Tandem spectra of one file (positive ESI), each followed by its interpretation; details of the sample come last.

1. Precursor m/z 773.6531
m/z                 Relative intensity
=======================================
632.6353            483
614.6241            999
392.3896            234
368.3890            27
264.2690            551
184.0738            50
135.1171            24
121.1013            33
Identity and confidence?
Likely the lipid PE-Cer 42:1;O2 (C44H89N2O6P, [M+H]+). Confidence 0.73. tR 1461 s.
Peak formulas, by exact mass: 632.6353 C42H82NO2+ | 614.6241 C42H80NO+ | 392.3896 C26H50NO+ | 264.2690 C18H34N+ | 184.0738 C5H15NO4P+

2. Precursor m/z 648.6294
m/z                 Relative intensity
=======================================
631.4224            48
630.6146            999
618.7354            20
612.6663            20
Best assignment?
The ion is C42H82NO3+. A better scan would help confirm this. tR 1467 s.

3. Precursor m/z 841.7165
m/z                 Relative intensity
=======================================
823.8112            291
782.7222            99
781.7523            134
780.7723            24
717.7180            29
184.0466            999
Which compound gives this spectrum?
Best ion formula, uncertain: C49H98N2O6P+. A better scan would help confirm this. tR 1447 s.

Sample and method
Source: Homo sapiens
MS platform: LTQ Velos ETD
Study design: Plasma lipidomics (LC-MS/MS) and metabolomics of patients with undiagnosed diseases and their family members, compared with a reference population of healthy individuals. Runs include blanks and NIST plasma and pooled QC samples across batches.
Method: LC-MS/MS lipidomics, positive mode
Material: blood plasma
Data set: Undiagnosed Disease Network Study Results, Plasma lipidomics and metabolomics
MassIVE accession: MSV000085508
